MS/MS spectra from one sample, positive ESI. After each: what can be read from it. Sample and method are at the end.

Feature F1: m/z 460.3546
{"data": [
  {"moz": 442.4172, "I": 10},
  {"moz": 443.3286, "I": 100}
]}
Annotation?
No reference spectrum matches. Ranked ion formulas (unconfirmed): C27H46N3O3+ (score 0.72, explains 40%); C25H51NO4P+ (score 0.26, explains 45%). If right, neutral C27H45N3O3, [M+H]+. Neutral losses: NH3 to 443.3286. Retention time: 15.5 min.

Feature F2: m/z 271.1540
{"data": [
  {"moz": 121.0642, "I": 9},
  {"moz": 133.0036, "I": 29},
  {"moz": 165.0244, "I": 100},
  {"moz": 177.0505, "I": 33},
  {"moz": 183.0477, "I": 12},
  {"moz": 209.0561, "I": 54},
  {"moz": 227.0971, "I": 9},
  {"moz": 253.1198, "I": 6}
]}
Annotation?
The ion is C14H23O5+. This scan alone may not settle the call. Some main peaks are unassigned, so the spectrum may be mixed. Retention time: 16.0 min.

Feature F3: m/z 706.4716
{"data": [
  {"moz": 117.0547, "I": 100, "ion": "C5H9O3+"},
  {"moz": 121.0648, "I": 16, "ion": "C8H9O+"},
  {"moz": 131.0702, "I": 4, "ion": "C6H11O3+"},
  {"moz": 133.0860, "I": 29, "ion": "C6H13O3+"},
  {"moz": 147.0804, "I": 11, "ion": "C10H11O+"},
  {"moz": 149.0962, "I": 5, "ion": "C10H13O+"},
  {"moz": 161.0808, "I": 16, "ion": "C7H13O4+"},
  {"moz": 163.1115, "I": 4, "ion": "C11H15O+"},
  {"moz": 165.0909, "I": 18, "ion": "C10H13O2+"},
  {"moz": 177.1120, "I": 6, "ion": "C8H17O4+"},
  {"moz": 184.0731, "I": 13, "ion": "C9H12O4+•"},
  {"moz": 205.1070, "I": 5, "ion": "C9H17O5+"},
  {"moz": 209.1172, "I": 5, "ion": "C12H17O3+"},
  {"moz": 247.2055, "I": 36, "ion": "C17H27O+"},
  {"moz": 249.1330, "I": 6, "ion": "C11H21O6+"},
  {"moz": 275.2370, "I": 9, "ion": "C19H31O+"},
  {"moz": 291.2316, "I": 45, "ion": "C19H31O2+"},
  {"moz": 319.2628, "I": 13, "ion": "C21H35O2+"}
]}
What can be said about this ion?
[M+NH4]+ of C36H64O12; best candidate, uncertain: CCCCCCCCCc1ccc(OCCOCCOCCOCCOCCOCCOCCOCCOCCOCC(=O)OC)cc1. Retention time: 17.3 min.
Candidates for C36H64O12 [M+NH4]+, with the chance of each: 0.55 CCCCCCCCCc1ccc(OCCOCCOCCOCCOCCOCCOCCOCCOCCOCC(=O)OC)cc1; 0.11 CCCCCCCCCc1ccc(OCCOCCOCCOCCOCCOCCOCCOCCOCCOCCC(=O)O)cc1; 0.34 other

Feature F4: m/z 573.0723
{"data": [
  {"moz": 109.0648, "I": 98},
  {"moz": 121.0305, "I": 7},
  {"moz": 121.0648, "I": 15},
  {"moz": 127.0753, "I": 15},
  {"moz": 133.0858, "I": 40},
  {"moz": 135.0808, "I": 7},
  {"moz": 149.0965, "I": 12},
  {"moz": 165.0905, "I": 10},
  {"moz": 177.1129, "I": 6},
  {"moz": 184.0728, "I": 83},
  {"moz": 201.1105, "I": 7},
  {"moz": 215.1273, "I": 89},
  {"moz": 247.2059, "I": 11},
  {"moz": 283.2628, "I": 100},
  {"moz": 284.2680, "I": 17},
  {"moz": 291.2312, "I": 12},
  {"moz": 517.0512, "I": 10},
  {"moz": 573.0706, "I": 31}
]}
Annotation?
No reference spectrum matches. No confident formula. Fragments with one fitting formula: 149.0965 C10H13O+, 135.0808 C9H11O+, 133.0858 C6H13O3+, 127.0753 C7H11O2+, 121.0648 C8H9O+, 109.0648 C7H9O+. Retention time: 16.2 min.

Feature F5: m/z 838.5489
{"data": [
  {"moz": 103.0389, "I": 14, "ion": "C4H7O3+"},
  {"moz": 117.0547, "I": 100, "ion": "C5H9O3+"},
  {"moz": 117.0910, "I": 7, "ion": "C6H13O2+"},
  {"moz": 121.0651, "I": 18, "ion": "C8H9O+"},
  {"moz": 133.0860, "I": 55, "ion": "C6H13O3+"},
  {"moz": 135.0807, "I": 7, "ion": "C9H11O+"},
  {"moz": 147.0799, "I": 14, "ion": "C10H11O+"},
  {"moz": 149.0966, "I": 6, "ion": "C10H13O+"},
  {"moz": 161.0812, "I": 16, "ion": "C7H13O4+"},
  {"moz": 163.1113, "I": 6, "ion": "C11H15O+"},
  {"moz": 165.0905, "I": 15, "ion": "C10H13O2+"},
  {"moz": 177.1117, "I": 9, "ion": "C8H17O4+"},
  {"moz": 207.9988, "I": 11},
  {"moz": 247.2053, "I": 40, "ion": "C17H27O+"},
  {"moz": 275.2365, "I": 17, "ion": "C19H31O+"},
  {"moz": 291.2322, "I": 39, "ion": "C19H31O2+"},
  {"moz": 319.2636, "I": 29, "ion": "C21H35O2+"},
  {"moz": 652.1191, "I": 7}
]}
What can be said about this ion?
Tentatively CCCCCCCCCc1ccc(OCCOCCOCCOCCOCCOCCOCCOCCOCCOCCOCCOCCOCC(=O)OC)cc1 or a related isomer (C42H76O15, [M+NH4]+). Retention time: 16.6 min.
Candidates for C42H76O15 [M+NH4]+, with the chance of each: 0.38 CCCCCCCCCc1ccc(OCCOCCOCCOCCOCCOCCOCCOCCOCCOCCOCCOCCOCC(=O)OC)cc1; 0.18 CCCCCCCCCc1ccc(OCCOCCOCCOCCOCCOCCOCCOCCOCCOCCOCCOCCOCCC(=O)O)cc1; 0.44 other

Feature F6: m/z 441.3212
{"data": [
  {"moz": 93.0700, "I": 5, "ion": "C7H9+"},
  {"moz": 95.0856, "I": 7, "ion": "C7H11+"},
  {"moz": 101.0598, "I": 10, "ion": "C5H9O2+"},
  {"moz": 111.0441, "I": 23, "ion": "C6H7O2+"},
  {"moz": 121.0648, "I": 100, "ion": "C8H9O+"},
  {"moz": 129.0548, "I": 8, "ion": "C6H9O3+"},
  {"moz": 133.0859, "I": 75},
  {"moz": 135.0804, "I": 13, "ion": "C9H11O+"},
  {"moz": 147.0804, "I": 19, "ion": "C10H11O+"},
  {"moz": 149.0961, "I": 17, "ion": "C10H13O+"},
  {"moz": 165.0909, "I": 67, "ion": "C10H13O2+"},
  {"moz": 177.1122, "I": 7},
  {"moz": 209.1169, "I": 18, "ion": "C12H17O3+"},
  {"moz": 227.1278, "I": 5, "ion": "C12H19O4+"},
  {"moz": 247.2055, "I": 33, "ion": "C17H27O+"},
  {"moz": 291.2315, "I": 34, "ion": "C19H31O2+"},
  {"moz": 315.1801, "I": 13, "ion": "C16H27O6+"},
  {"moz": 441.3231, "I": 19, "ion": "precursor"}
]}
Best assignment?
Tentatively CCCCCCCCCc1ccc(OCCOCCOCCOCCOCCO)cc1 or a related isomer (C25H44O6, [M+H]+). Retention time: 16.3 min.
Candidates for C25H44O6 [M+H]+, with the chance of each: 0.11 CCCCCCCCCc1ccc(OCCOCCOCCOCCOCCO)cc1; 0.09 CCCCCCC(C)(C)c1ccc(OCCOCCOCCOCCOCCO)cc1; 0.04 CCC(C)CCC(CC)c1ccc(OCCOCCOCCOCCOCCO)cc1; 0.76 other

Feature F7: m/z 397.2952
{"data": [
  {"moz": 93.0700, "I": 5, "ion": "C7H9+"},
  {"moz": 95.0856, "I": 5, "ion": "C7H11+"},
  {"moz": 119.0857, "I": 9, "ion": "C9H11+"},
  {"moz": 121.0649, "I": 100, "ion": "C8H9O+"},
  {"moz": 133.0860, "I": 38},
  {"moz": 135.0804, "I": 6, "ion": "C9H11O+"},
  {"moz": 147.0803, "I": 12, "ion": "C10H11O+"},
  {"moz": 149.0963, "I": 10, "ion": "C10H13O+"},
  {"moz": 165.0910, "I": 68, "ion": "C10H13O2+"},
  {"moz": 177.1118, "I": 5},
  {"moz": 183.1012, "I": 6, "ion": "C10H15O3+"},
  {"moz": 209.1169, "I": 14, "ion": "C12H17O3+"},
  {"moz": 247.2058, "I": 16, "ion": "C17H27O+"},
  {"moz": 271.1541, "I": 30, "ion": "C14H23O5+"},
  {"moz": 291.2319, "I": 17, "ion": "C19H31O2+"},
  {"moz": 397.2947, "I": 7, "ion": "precursor"}
]}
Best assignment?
Tentatively nonoxynol 4, CCCCCCCCCc1ccc(OCCOCCOCCOCCO)cc1 or a related isomer (C23H40O5, [M+H]+). Retention time: 16.7 min.

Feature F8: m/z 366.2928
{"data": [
  {"moz": 91.0544, "I": 13, "ion": "C7H7+"},
  {"moz": 119.0856, "I": 100, "ion": "C9H11+"},
  {"moz": 197.0592, "I": 5},
  {"moz": 240.2684, "I": 5, "ion": "C16H34N+"},
  {"moz": 246.1981, "I": 9, "ion": "C14H29ClN+"},
  {"moz": 274.2295, "I": 12, "ion": "C16H33ClN+ (loss of C7H8)"},
  {"moz": 330.3156, "I": 11, "ion": "C23H40N+ (loss of HCl)"},
  {"moz": 366.2920, "I": 51, "ion": "precursor"}
]}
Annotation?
Ion C23H41ClN+, likely [M+H]+ of C23H40ClN; structure open. Retention time: 15.7 min.

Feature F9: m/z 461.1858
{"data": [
  {"moz": 215.1428, "I": 6, "ion": "C15H19O+"},
  {"moz": 223.0516, "I": 6, "ion": "C11H12O3P+"},
  {"moz": 244.9972, "I": 9, "ion": "C5H11O7P2+"},
  {"moz": 271.2054, "I": 7, "ion": "C19H27O+"},
  {"moz": 279.1143, "I": 8, "ion": "C15H20O3P+"},
  {"moz": 321.0289, "I": 9, "ion": "C11H15O7P2+"},
  {"moz": 377.0909, "I": 14, "ion": "C15H23O7P2+ (loss of C6H12)"},
  {"moz": 405.1222, "I": 13, "ion": "C17H27O7P2+ (loss of C4H8)"},
  {"moz": 433.1538, "I": 100, "ion": "C19H31O7P2+ (loss of C2H4)"},
  {"moz": 461.1833, "I": 12, "ion": "precursor"}
]}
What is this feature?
Ion formula probably C21H35O7P2+. Another ion of the same compound would help confirm this. Retention time: 16.7 min.

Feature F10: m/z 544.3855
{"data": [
  {"moz": 104.0708, "I": 4},
  {"moz": 121.0649, "I": 43, "ion": "C8H9O+"},
  {"moz": 131.0703, "I": 19, "ion": "C6H11O3+"},
  {"moz": 133.0860, "I": 60},
  {"moz": 147.0805, "I": 12, "ion": "C10H11O+"},
  {"moz": 165.0909, "I": 56, "ion": "C10H13O2+"},
  {"moz": 175.0960, "I": 4, "ion": "C8H15O4+"},
  {"moz": 177.1121, "I": 11},
  {"moz": 209.1169, "I": 31, "ion": "C12H17O3+"},
  {"moz": 219.1220, "I": 6, "ion": "C10H19O5+"},
  {"moz": 227.1277, "I": 8, "ion": "C12H19O4+"},
  {"moz": 247.2055, "I": 37, "ion": "C17H27O+"},
  {"moz": 271.1536, "I": 7, "ion": "C14H23O5+"},
  {"moz": 283.2628, "I": 9, "ion": "C18H35O2+"},
  {"moz": 291.2316, "I": 67, "ion": "C19H31O2+"},
  {"moz": 315.1802, "I": 100, "ion": "C16H27O6+"},
  {"moz": 441.3209, "I": 14, "ion": "C25H45O6+"},
  {"moz": 544.3846, "I": 9, "ion": "precursor"}
]}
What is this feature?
Ion C29H54NO8+, likely [M+NH4]+ of C29H50O8; structure open. Retention time: 17.0 min.
Candidates for C29H50O8 [M+NH4]+, with the chance of each: 0.38 CCCCCCCCCc1ccc(OCCOCCOCCOCCOCCOCCC(=O)OC)cc1; 0.06 CCCCCCCCCc1ccc(OCCOCCOCCOCCOCCOCCCC(=O)O)cc1; 0.56 other

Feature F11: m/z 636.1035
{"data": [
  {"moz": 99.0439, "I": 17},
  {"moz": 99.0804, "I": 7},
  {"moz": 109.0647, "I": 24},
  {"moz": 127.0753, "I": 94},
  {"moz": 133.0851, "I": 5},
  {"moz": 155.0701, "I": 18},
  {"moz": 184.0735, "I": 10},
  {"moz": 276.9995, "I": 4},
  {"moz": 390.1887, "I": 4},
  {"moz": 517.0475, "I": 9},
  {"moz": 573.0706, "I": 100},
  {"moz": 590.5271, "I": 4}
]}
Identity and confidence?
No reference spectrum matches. No confident formula. Fragments with one fitting formula: 155.0701 C8H11O3+, 127.0753 C7H11O2+, 109.0647 C7H9O+, 99.0804 C6H11O+, 99.0439 C5H7O2+. Retention time: 17.3 min.

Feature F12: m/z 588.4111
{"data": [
  {"moz": 121.0648, "I": 38, "ion": "C8H9O+"},
  {"moz": 131.0701, "I": 28, "ion": "C6H11O3+"},
  {"moz": 133.0860, "I": 86},
  {"moz": 135.0801, "I": 6, "ion": "C9H11O+"},
  {"moz": 147.0804, "I": 16, "ion": "C10H11O+"},
  {"moz": 165.0908, "I": 57, "ion": "C10H13O2+"},
  {"moz": 175.0960, "I": 7, "ion": "C8H15O4+"},
  {"moz": 177.1118, "I": 22},
  {"moz": 209.1169, "I": 30, "ion": "C12H17O3+"},
  {"moz": 219.1214, "I": 6},
  {"moz": 247.2055, "I": 58, "ion": "C17H27O+"},
  {"moz": 271.1544, "I": 8, "ion": "C14H23O5+"},
  {"moz": 291.2316, "I": 100, "ion": "C19H31O2+"},
  {"moz": 315.1815, "I": 6, "ion": "C16H27O6+"},
  {"moz": 335.2574, "I": 8, "ion": "C21H35O3+"},
  {"moz": 359.2058, "I": 51, "ion": "C18H31O7+"},
  {"moz": 485.3471, "I": 18, "ion": "C27H49O7+"},
  {"moz": 588.4102, "I": 14, "ion": "precursor"}
]}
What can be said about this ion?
Ion C31H58NO9+, likely [M+NH4]+ of C31H54O9; structure open. Retention time: 16.5 min.
Candidates for C31H54O9 [M+NH4]+, with the chance of each: 0.48 CCCCCCCCCc1ccc(OCCOCCOCCOCCOCCOCCOCCC(=O)OC)cc1; 0.15 CCCCCCCCCc1ccc(OCCOCCOCCOCCOCCOCCOCCCC(=O)O)cc1; 0.37 other

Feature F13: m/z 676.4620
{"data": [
  {"moz": 121.0648, "I": 40, "ion": "C8H9O+"},
  {"moz": 131.0703, "I": 27, "ion": "C6H11O3+"},
  {"moz": 133.0859, "I": 73, "ion": "C6H13O3+"},
  {"moz": 135.0801, "I": 5, "ion": "C9H11O+"},
  {"moz": 147.0803, "I": 22, "ion": "C10H11O+"},
  {"moz": 149.0961, "I": 9, "ion": "C10H13O+"},
  {"moz": 163.1111, "I": 7, "ion": "C11H15O+"},
  {"moz": 165.0908, "I": 42, "ion": "C10H13O2+"},
  {"moz": 175.0962, "I": 8, "ion": "C8H15O4+"},
  {"moz": 177.1120, "I": 15, "ion": "C8H17O4+"},
  {"moz": 191.1060, "I": 6, "ion": "C12H15O2+"},
  {"moz": 193.1221, "I": 4, "ion": "C12H17O2+"},
  {"moz": 209.1171, "I": 12, "ion": "C12H17O3+"},
  {"moz": 219.1225, "I": 5, "ion": "C10H19O5+"},
  {"moz": 247.2054, "I": 94, "ion": "C17H27O+"},
  {"moz": 261.2196, "I": 4},
  {"moz": 273.2208, "I": 9, "ion": "C19H29O+"},
  {"moz": 291.2315, "I": 100, "ion": "C19H31O2+"}
]}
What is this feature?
Tentatively CCCCCCCCCc1ccc(OCCOCCOCCOCCOCCOCCOCCOCCOCCOCC=O)cc1 or a related isomer (C35H62O11, [M+NH4]+). Retention time: 15.8 min.
Candidates for C35H62O11 [M+NH4]+, with the chance of each: 0.30 CCCCCCCCCc1ccc(OCCOCCOCCOCCOCCOCCOCCOCCOCCC(=O)OC)cc1; 0.16 CCCCCCCCCc1ccc(OCCOCCOCCOCCOCCOCCOCCOCCOCCOC(C)=O)cc1; 0.05 CCCCCCCCCc1ccc(OCCOCCOCCOCCOCCOCCOCCOCCOCCOCC=O)cc1; 0.49 other

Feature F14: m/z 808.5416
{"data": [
  {"moz": 91.0544, "I": 5, "ion": "C7H7+"},
  {"moz": 93.0700, "I": 4, "ion": "C7H9+"},
  {"moz": 119.0490, "I": 4, "ion": "C8H7O+"},
  {"moz": 119.0850, "I": 5, "ion": "C9H11+"},
  {"moz": 121.0648, "I": 35, "ion": "C8H9O+"},
  {"moz": 131.0703, "I": 18, "ion": "C6H11O3+"},
  {"moz": 133.0860, "I": 28, "ion": "C6H13O3+"},
  {"moz": 135.0803, "I": 9, "ion": "C9H11O+"},
  {"moz": 147.0805, "I": 28, "ion": "C10H11O+"},
  {"moz": 149.0958, "I": 15, "ion": "C10H13O+"},
  {"moz": 163.1116, "I": 10, "ion": "C11H15O+"},
  {"moz": 165.0904, "I": 13, "ion": "C10H13O2+"},
  {"moz": 177.1123, "I": 4, "ion": "C8H17O4+"},
  {"moz": 177.1270, "I": 5, "ion": "C12H17O+"},
  {"moz": 247.2052, "I": 100, "ion": "C17H27O+"},
  {"moz": 291.2314, "I": 50, "ion": "C19H31O2+"}
]}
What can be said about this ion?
Ion formula probably C41H78NO14+. Retention time: 15.2 min.
Candidates for C41H74O14 [M+NH4]+, with the chance of each: 0.22 CCCCCCCCCc1ccc(OCCOCCOCCOCCOCCOCCOCCOCCOCCOCCOCCOCCOC(C)=O)cc1; 0.09 CCCCCCCCCc1ccc(OCCOCCOCCOCCOCCOCCOCCOCCOCCOCCOCCOCCC(=O)OC)cc1; 0.69 other

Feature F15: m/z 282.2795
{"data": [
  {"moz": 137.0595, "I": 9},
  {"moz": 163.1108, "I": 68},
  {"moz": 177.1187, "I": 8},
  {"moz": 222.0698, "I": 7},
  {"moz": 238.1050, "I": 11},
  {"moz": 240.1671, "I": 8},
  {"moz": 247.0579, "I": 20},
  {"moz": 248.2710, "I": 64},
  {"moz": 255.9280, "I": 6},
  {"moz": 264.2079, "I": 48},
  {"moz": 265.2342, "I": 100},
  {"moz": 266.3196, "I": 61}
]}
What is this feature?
Ion formula probably C18H36NO+. Retention time: 16.4 min.

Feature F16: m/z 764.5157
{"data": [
  {"moz": 121.0648, "I": 41, "ion": "C8H9O+"},
  {"moz": 131.0703, "I": 23, "ion": "C6H11O3+"},
  {"moz": 133.0859, "I": 39, "ion": "C6H13O3+"},
  {"moz": 135.0802, "I": 9, "ion": "C9H11O+"},
  {"moz": 147.0804, "I": 29, "ion": "C10H11O+"},
  {"moz": 149.0962, "I": 14, "ion": "C10H13O+"},
  {"moz": 163.1115, "I": 9, "ion": "C11H15O+"},
  {"moz": 165.0910, "I": 20, "ion": "C10H13O2+"},
  {"moz": 175.0965, "I": 5, "ion": "C8H15O4+"},
  {"moz": 177.1121, "I": 7, "ion": "C8H17O4+"},
  {"moz": 177.1270, "I": 5, "ion": "C12H17O+"},
  {"moz": 191.1072, "I": 5, "ion": "C12H15O2+"},
  {"moz": 247.2054, "I": 100, "ion": "C17H27O+"},
  {"moz": 273.2216, "I": 6, "ion": "C19H29O+"},
  {"moz": 291.2317, "I": 63, "ion": "C19H31O2+"}
]}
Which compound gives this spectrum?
Ion formula probably C39H74NO13+. Retention time: 15.4 min.

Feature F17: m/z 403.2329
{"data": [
  {"moz": 93.0698, "I": 9, "ion": "C7H9+"},
  {"moz": 119.0856, "I": 6, "ion": "C9H11+"},
  {"moz": 121.0648, "I": 100, "ion": "C8H9O+"},
  {"moz": 129.0182, "I": 11, "ion": "C5H5O4+"},
  {"moz": 133.0858, "I": 20, "ion": "C6H13O3+"},
  {"moz": 139.0023, "I": 5},
  {"moz": 147.0804, "I": 8, "ion": "C10H11O+"},
  {"moz": 165.0908, "I": 30, "ion": "C10H13O2+"},
  {"moz": 185.0803, "I": 8, "ion": "C9H13O4+"},
  {"moz": 283.2628, "I": 96},
  {"moz": 284.2662, "I": 54}
]}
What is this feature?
Ion formula probably C20H35O8+. Retention time: 15.1 min.
Candidates for C20H34O8 [M+H]+, with the chance of each: 0.13 OCCOCCOCCOCCOCCOCCOCCOc1ccccc1; 0.87 other

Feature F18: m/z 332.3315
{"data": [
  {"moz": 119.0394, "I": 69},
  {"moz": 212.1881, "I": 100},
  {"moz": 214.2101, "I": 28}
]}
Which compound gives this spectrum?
Ion formula probably C23H42N+. Retention time: 16.3 min.

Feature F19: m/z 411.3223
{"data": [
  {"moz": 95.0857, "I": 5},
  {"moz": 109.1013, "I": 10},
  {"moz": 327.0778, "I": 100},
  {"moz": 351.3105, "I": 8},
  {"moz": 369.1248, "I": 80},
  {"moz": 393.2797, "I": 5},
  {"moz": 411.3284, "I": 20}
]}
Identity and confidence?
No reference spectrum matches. No confident formula. Fragments with one fitting formula: 109.1013 C8H13+, 95.0857 C7H11+. Retention time: 16.2 min.

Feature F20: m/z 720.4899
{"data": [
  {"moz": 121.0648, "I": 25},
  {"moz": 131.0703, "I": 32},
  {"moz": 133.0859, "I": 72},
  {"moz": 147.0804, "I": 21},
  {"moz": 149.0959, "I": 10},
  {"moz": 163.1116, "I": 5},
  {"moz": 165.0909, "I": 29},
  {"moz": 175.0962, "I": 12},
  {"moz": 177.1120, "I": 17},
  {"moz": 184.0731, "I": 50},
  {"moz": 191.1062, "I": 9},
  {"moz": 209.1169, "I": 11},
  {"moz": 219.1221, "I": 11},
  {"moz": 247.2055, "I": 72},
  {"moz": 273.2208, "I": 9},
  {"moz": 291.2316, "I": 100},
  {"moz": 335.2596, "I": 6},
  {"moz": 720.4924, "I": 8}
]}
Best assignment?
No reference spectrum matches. Ranked ion formulas (unconfirmed): C37H70NO12+ (score 0.58, explains 100%). If right, neutral C37H66O12, [M+NH4]+. Assuming C37H70NO12+: fragments: 291.2316 C19H31O2+, 273.2208 C19H29O+, 247.2055 C17H27O+, 219.1221 C10H19O5+, 209.1169 C12H17O3+, 191.1062 C12H15O2+, 177.1120 C8H17O4+, 175.0962 C8H15O4+, 165.0909 C10H13O2+, 163.1116 C11H15O+, 149.0959 C10H13O+, 147.0804 C10H11O+, 133.0859 C6H13O3+, 131.0703 C6H11O3+, 121.0648 C8H9O+. Retention time: 15.5 min.

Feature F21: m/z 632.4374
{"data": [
  {"moz": 121.0647, "I": 29, "ion": "C8H9O+"},
  {"moz": 131.0702, "I": 29, "ion": "C6H11O3+"},
  {"moz": 133.0859, "I": 77, "ion": "C6H13O3+"},
  {"moz": 147.0804, "I": 14, "ion": "C10H11O+"},
  {"moz": 149.0965, "I": 5, "ion": "C10H13O+"},
  {"moz": 165.0909, "I": 39, "ion": "C10H13O2+"},
  {"moz": 175.0961, "I": 12, "ion": "C8H15O4+"},
  {"moz": 177.1121, "I": 20, "ion": "C8H17O4+"},
  {"moz": 209.1168, "I": 19, "ion": "C12H17O3+"},
  {"moz": 219.1222, "I": 8, "ion": "C10H19O5+"},
  {"moz": 247.2053, "I": 60, "ion": "C17H27O+"},
  {"moz": 273.2205, "I": 9, "ion": "C19H29O+"},
  {"moz": 291.2315, "I": 100, "ion": "C19H31O2+"},
  {"moz": 315.1797, "I": 5, "ion": "C16H27O6+"},
  {"moz": 335.2571, "I": 12, "ion": "C21H35O3+"},
  {"moz": 403.2324, "I": 19, "ion": "C20H35O8+"},
  {"moz": 529.3725, "I": 8, "ion": "C29H53O8+"},
  {"moz": 632.4360, "I": 12, "ion": "precursor"}
]}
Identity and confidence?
Ion C33H62NO10+, likely [M+NH4]+ of C33H58O10; structure open. Retention time: 16.2 min.
Candidates for C33H58O10 [M+NH4]+, with the chance of each: 0.48 CCCCCCCCCc1ccc(OCCOCCOCCOCCOCCOCCOCCOCCC(=O)OC)cc1; 0.07 CCCCCCCCCc1ccc(OCCOCCOCCOCCOCCOCCOCCOCCOCC=O)cc1; 0.04 CCCCCCCCCc1ccc(OCCOCCOCCOCCOCCOCCOCCOCCOC(C)=O)cc1; 0.41 other

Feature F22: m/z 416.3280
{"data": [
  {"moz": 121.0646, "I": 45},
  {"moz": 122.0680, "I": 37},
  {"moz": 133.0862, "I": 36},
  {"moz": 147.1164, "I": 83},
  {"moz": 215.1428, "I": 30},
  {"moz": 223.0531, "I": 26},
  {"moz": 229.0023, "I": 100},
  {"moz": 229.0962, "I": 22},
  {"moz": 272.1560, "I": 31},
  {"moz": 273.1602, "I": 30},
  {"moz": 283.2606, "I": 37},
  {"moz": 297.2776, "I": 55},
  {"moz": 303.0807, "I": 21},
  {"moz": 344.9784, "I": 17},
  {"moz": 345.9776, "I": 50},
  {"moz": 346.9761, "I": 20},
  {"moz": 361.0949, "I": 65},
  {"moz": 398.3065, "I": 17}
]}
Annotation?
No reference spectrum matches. No confident formula. Fragments with one fitting formula: 147.1164 C11H15+, 133.0862 C6H13O3+, 121.0646 C8H9O+. Retention time: 16.2 min.

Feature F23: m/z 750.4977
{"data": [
  {"moz": 117.0547, "I": 100, "ion": "C5H9O3+ (*CCOCC(=O)OC)"},
  {"moz": 121.0649, "I": 14, "ion": "C8H9O+"},
  {"moz": 131.0706, "I": 4, "ion": "C6H11O3+"},
  {"moz": 133.0860, "I": 26, "ion": "C6H13O3+"},
  {"moz": 147.0805, "I": 12, "ion": "C10H11O+"},
  {"moz": 149.0962, "I": 4, "ion": "C10H13O+"},
  {"moz": 161.0809, "I": 16, "ion": "C7H13O4+ (*CCOCCOCC(=O)OC)"},
  {"moz": 165.0909, "I": 13, "ion": "C10H13O2+"},
  {"moz": 177.1121, "I": 6, "ion": "C8H17O4+"},
  {"moz": 184.0733, "I": 10},
  {"moz": 205.1069, "I": 4, "ion": "C9H17O5+ (*CCOCCOCCOCC(=O)OC)"},
  {"moz": 247.2057, "I": 40, "ion": "C17H27O+ (*CCOc1ccc(CCCCCCCCC)cc1)"},
  {"moz": 249.1329, "I": 6, "ion": "C11H21O6+ (*CCOCCOCCOCCOCC(=O)OC)"},
  {"moz": 275.2369, "I": 7, "ion": "C19H31O+"},
  {"moz": 291.2317, "I": 43, "ion": "C19H31O2+ (*CCOCCOc1ccc(CCCCCCCCC)cc1)"},
  {"moz": 319.2628, "I": 9, "ion": "C21H35O2+"}
]}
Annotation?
Likely CCCCCCCCCc1ccc(OCCOCCOCCOCCOCCOCCOCCOCCOCCOCCOCC(=O)OC)cc1 (C38H68O13, [M+NH4]+). Class: Phenol ethers. Retention time: 16.9 min.
Candidates for C38H68O13 [M+NH4]+, with the chance of each: 0.72 CCCCCCCCCc1ccc(OCCOCCOCCOCCOCCOCCOCCOCCOCCOCCOCC(=O)OC)cc1; 0.05 CCCCCCCCCc1ccc(OCCOCCOCCOCCOCCOCCOCCOCCOCCOCCOCCC(=O)O)cc1; 0.23 other

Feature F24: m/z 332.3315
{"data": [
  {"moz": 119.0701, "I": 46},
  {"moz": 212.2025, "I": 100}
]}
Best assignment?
Ion formula probably C23H42N+. Retention time: 15.2 min.

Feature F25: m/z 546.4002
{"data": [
  {"moz": 121.0648, "I": 42, "ion": "C8H9O+"},
  {"moz": 133.0859, "I": 100},
  {"moz": 135.0804, "I": 6, "ion": "C9H11O+"},
  {"moz": 147.0804, "I": 15, "ion": "C10H11O+"},
  {"moz": 149.0960, "I": 11, "ion": "C10H13O+"},
  {"moz": 163.1116, "I": 7, "ion": "C11H15O+"},
  {"moz": 165.0909, "I": 48, "ion": "C10H13O2+"},
  {"moz": 177.1120, "I": 23},
  {"moz": 209.1169, "I": 21, "ion": "C12H17O3+"},
  {"moz": 247.2054, "I": 38, "ion": "C17H27O+"},
  {"moz": 291.2316, "I": 67, "ion": "C19H31O2+"},
  {"moz": 315.1802, "I": 4, "ion": "C16H27O6+"},
  {"moz": 335.2576, "I": 5},
  {"moz": 403.2324, "I": 17, "ion": "C20H35O8+"},
  {"moz": 529.3721, "I": 4, "ion": "C29H53O8+ (loss of NH3)"}
]}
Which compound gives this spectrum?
Tentatively CCCCCCCCCc1ccc(OCCOCCOCCOCCOCCOCCOCCO)cc1 or a related isomer (C29H52O8, [M+NH4]+). Retention time: 15.5 min.
Candidates for C29H52O8 [M+NH4]+, with the chance of each: 0.18 CCCCCCCCCc1ccc(OCCOCCOCCOCCOCCOCCOCCO)cc1; 0.17 CCCCCCC(C)(C)c1ccc(OCCOCCOCCOCCOCCOCCOCCO)cc1; 0.65 other

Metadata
Species: Homo sapiens
Mass spectrometer: LTQ Orbitrap Velos
Study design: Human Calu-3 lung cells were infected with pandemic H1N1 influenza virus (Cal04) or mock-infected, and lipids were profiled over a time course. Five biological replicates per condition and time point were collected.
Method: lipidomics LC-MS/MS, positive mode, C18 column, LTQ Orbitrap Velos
Material: cultured lung cells, lipid extract
Strain: Calu-3
Time: 0 h
Extract: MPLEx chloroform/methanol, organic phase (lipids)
Treatment: pandemic H1N1 influenza virus (Cal04)
Title: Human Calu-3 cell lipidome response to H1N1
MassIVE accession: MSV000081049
